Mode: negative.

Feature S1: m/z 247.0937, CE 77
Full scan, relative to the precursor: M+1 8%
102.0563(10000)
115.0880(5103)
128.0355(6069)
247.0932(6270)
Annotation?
Likely Thr-Glu, CC(O)C(N)C(=O)NC(CCC(=O)O)C(=O)O or a close isomer (C9H16N2O6, [M-H]-). Class: Carboxylic acids and derivatives. Eluted at 736 s.
Ranked candidates for C9H16N2O6 [M-H]-: Thr-Glu, CC(O)C(N)C(=O)NC(CCC(=O)O)C(=O)O 0.77; something else 0.23
Annotated peaks: 247.0932 = C9H15N2O6- (precursor); 128.0355 = C5H6NO3-; 115.0880 = C5H11N2O-; 102.0563 = C4H8NO2-

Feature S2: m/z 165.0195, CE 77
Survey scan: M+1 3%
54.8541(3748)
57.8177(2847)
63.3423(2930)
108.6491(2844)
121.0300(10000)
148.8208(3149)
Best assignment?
Composition C8H5O4-; not identified further. This scan alone may not settle the call. Some main peaks are unassigned, so the spectrum may be mixed. Eluted at 737 s.

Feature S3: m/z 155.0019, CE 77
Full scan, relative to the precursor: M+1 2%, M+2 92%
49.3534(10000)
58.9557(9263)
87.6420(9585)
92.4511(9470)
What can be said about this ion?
Tentative composition C3H7O5S-. This scan alone may not settle the call. Eluted at 737 s.

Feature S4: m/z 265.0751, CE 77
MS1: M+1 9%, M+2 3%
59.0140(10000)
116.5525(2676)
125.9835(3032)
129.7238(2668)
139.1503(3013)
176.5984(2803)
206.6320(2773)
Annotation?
Tentative composition C10H17O6S-. This scan alone may not settle the call. Some main peaks are unassigned, so the spectrum may be mixed. Eluted at 737 s.

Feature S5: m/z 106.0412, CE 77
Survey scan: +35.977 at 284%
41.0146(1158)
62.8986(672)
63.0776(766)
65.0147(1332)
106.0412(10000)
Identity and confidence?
Ion C5H4N3-, likely [M-H]- of C5H5N3; structure open. Eluted at 737 s.
Annotated peaks: 106.0412 = C5H4N3- (precursor); 65.0147 = C3HN2- (C2H3N lost)

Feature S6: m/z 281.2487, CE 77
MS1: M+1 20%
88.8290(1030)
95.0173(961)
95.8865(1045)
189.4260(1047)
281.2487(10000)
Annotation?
Tentative composition C18H33O2-. This scan alone may not settle the call. Eluted at 738 s.

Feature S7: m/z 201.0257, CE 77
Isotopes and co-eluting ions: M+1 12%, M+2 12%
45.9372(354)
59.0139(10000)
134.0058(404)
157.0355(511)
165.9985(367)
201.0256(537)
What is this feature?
Tentative formulas, best first: C5H13O4S2- (score 0.13, explains 55%). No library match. Eluted at 738 s.

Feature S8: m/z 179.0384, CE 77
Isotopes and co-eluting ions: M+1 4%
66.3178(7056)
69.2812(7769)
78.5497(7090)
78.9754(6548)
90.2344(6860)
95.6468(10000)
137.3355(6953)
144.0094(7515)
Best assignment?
Reads as inorganic or metal-containing ion. This scan alone may not settle the call. Eluted at 739 s.

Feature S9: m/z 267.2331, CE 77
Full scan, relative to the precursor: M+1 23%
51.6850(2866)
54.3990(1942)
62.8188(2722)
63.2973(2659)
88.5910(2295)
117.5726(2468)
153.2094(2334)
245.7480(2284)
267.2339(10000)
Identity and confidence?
Tentative composition C17H31O2-. This scan alone may not settle the call. Some main peaks are unassigned, so the spectrum may be mixed. Eluted at 739 s.

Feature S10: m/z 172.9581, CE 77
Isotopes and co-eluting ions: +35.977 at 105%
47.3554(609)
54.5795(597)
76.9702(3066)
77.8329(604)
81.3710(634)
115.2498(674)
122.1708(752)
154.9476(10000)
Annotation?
Tentative composition C2H5O5S2-. This scan alone may not settle the call. Eluted at 740 s.
Annotated peaks: 154.9476 = C2H3O4S2- (H2O lost); 76.9702 = CHO2S- (CH4O3S lost)

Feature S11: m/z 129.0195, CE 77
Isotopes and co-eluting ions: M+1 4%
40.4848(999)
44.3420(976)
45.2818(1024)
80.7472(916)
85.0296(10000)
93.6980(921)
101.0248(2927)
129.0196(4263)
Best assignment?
Ion C5H5O4-, likely [M-H]- of C5H6O4; structure open. Eluted at 740 s.
Ranked candidates for C5H6O4 [M-H]-: 2,5-dioxopentanoic acid, O=CCCC(=O)C(=O)O 0.10; Acetylpyruvic acid, CC(=O)CC(=O)C(=O)O 0.04; something else 0.86
Annotated peaks: 129.0196 = C5H5O4- (precursor); 101.0248 = C4H5O3- (CO lost); 85.0296 = C4H5O2- (CO2 lost)

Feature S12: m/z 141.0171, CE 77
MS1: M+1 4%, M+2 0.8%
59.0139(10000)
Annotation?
Tentative composition C4H6NaO4-. Another ion of the same compound would help confirm this. Eluted at 741 s.
Annotated peaks: 59.0139 = C2H3O2- (C2H3NaO2 lost)

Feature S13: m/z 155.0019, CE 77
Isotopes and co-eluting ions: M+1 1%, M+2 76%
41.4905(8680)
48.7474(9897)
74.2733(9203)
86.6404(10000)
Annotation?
Tentative composition C3H7O5S-. This scan alone may not settle the call. Some main peaks are unassigned, so the spectrum may be mixed. Eluted at 741 s.

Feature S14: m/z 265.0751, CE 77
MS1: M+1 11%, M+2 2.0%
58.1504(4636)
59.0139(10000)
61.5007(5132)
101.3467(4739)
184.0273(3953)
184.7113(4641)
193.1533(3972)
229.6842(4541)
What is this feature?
Tentative composition C10H17O6S-. This scan alone may not settle the call. Some main peaks are unassigned, so the spectrum may be mixed. Eluted at 741 s.

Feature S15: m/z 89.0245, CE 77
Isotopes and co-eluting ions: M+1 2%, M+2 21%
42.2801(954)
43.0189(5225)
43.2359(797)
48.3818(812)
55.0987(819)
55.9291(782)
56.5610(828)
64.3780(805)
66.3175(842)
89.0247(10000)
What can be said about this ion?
Composition C3H5O3-; not identified further. This scan alone may not settle the call. Eluted at 741 s.

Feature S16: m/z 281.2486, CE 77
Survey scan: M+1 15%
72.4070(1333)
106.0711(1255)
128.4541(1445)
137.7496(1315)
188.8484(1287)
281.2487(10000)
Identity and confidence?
Composition C18H33O2-; not identified further. This scan alone may not settle the call. Eluted at 742 s.

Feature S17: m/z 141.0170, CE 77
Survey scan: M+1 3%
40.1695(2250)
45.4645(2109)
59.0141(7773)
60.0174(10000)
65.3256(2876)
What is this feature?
Tentative composition C4H6NaO4-. Another ion of the same compound would help confirm this. Some main peaks are unassigned, so the spectrum may be mixed. Eluted at 742 s.

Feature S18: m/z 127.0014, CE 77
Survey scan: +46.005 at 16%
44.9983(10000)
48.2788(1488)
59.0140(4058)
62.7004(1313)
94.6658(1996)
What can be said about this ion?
Likely salt cluster ion: C3H4O4Na-. Eluted at 743 s.

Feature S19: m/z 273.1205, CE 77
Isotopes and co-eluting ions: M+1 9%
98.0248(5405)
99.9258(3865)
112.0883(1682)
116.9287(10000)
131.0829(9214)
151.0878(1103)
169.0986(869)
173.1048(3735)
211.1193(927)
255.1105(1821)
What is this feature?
Ion C10H17N4O5-, likely [M-H]- of C10H18N4O5; structure open. Class: Carboxylic acids and derivatives. Eluted at 743 s.
Ranked candidates for C10H18N4O5 [M-H]-: 5-carbamimidamido-2-(3-carboxypropanoylamino)pentanoic acid, NC(N)=NCCCC(NC(=O)CCC(=O)O)C(=O)O 0.37; something else 0.63
Annotated peaks: 255.1105 = C10H15N4O4- (H2O lost); 211.1193 = C9H15N4O2- (CH2O3 lost); 173.1048 = C6H13N4O2-; 169.0986 = C8H13N2O2-; 151.0878 = C8H11N2O-; 131.0829 = C5H11N2O2-; 112.0883 = C5H10N3-; 98.0248 = C4H4NO2-

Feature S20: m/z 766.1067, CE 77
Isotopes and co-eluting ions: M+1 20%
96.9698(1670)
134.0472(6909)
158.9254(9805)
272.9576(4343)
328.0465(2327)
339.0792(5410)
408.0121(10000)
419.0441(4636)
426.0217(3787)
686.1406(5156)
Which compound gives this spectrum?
[M-H]- of C21H36N7O16P3S, probably Coenzyme a, CC(C)(COP(=O)(O)OP(=O)(O)OCC1OC(n2cnc3c(N)ncnc32)C(O)C1OP(=O)(O)O)C(O)C(=O)NCCC(=O)NCCS. Class: Purine nucleotides. Eluted at 744 s.
Ranked candidates for C21H36N7O16P3S [M-H]-: Coenzyme a, CC(C)(COP(=O)(O)OP(=O)(O)OCC1OC(n2cnc3c(N)ncnc32)C(O)C1OP(=O)(O)O)C(O)C(=O)NCCC(=O)NCCS 0.75; something else 0.25
Annotated peaks: 686.1406 = C21H34N7O13P2S- (HPO3 lost); 134.0472 = C5H4N5- deprotonated adenine; 96.9698 = H2O4P- dihydrogen phosphate

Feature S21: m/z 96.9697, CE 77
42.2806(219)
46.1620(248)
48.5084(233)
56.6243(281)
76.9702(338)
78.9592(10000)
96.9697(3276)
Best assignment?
Tentative composition CH2ClO3-. This scan alone may not settle the call. Eluted at 744 s.
Ranked candidates for CH3ClO3 [M-H]-: chloromethanetriol, OC(O)(O)Cl 0.26; something else 0.74
Annotated peaks: 96.9697 = CH2ClO3- (precursor); 78.9592 = CClO2- (H2O lost)

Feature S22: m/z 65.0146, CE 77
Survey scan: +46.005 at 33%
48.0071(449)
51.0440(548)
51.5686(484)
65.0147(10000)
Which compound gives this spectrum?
Composition C3HN2-; not identified further. This scan alone may not settle the call. Eluted at 744 s.

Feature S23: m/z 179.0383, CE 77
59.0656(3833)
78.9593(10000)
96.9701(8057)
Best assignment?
Reads as inorganic or metal-containing ion. This scan alone may not settle the call. Eluted at 744 s.

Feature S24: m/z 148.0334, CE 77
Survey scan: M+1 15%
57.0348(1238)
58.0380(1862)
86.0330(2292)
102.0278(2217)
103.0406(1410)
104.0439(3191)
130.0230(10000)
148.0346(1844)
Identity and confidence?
Composition C5H7O5-; not identified further. What was isolated is the M+1 isotope of that ion. Eluted at 744 s.

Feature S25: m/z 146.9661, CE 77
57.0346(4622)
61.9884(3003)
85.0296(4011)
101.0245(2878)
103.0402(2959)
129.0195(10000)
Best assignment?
No confident formula. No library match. The spectrum may be mixed. Eluted at 745 s.

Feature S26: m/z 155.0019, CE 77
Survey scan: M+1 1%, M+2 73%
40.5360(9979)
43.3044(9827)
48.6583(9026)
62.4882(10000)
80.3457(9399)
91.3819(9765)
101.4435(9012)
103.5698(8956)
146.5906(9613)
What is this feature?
Tentative composition C3H7O5S-. This scan alone may not settle the call. Some main peaks are unassigned, so the spectrum may be mixed. Eluted at 745 s.

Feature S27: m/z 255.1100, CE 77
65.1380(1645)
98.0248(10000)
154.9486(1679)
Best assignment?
Ion C10H15N4O4-, likely [M-H]- of C10H16N4O4; structure open. The spectrum may be mixed. Eluted at 745 s.
Annotated peaks: 98.0248 = C4H4NO2-

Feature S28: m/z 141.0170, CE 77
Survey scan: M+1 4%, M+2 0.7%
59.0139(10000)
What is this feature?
Tentative composition C4H6NaO4-. Another ion of the same compound would help confirm this. Eluted at 745 s.
Annotated peaks: 59.0139 = C2H3O2- (C2H3NaO2 lost)

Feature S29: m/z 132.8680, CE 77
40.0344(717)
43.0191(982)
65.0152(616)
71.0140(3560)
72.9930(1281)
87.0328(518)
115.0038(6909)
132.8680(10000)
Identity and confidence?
No confident formula. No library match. The spectrum may be mixed. Eluted at 745 s.

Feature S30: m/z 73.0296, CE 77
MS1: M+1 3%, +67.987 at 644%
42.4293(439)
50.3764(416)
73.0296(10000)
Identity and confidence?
Composition C3H5O2-; not identified further. This scan alone may not settle the call. Eluted at 746 s.

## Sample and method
Instrument: Thermo Orbitrap Exploris 240
Run type: pooled QC
Sample metadata: material: Bacterial cells
Dataset: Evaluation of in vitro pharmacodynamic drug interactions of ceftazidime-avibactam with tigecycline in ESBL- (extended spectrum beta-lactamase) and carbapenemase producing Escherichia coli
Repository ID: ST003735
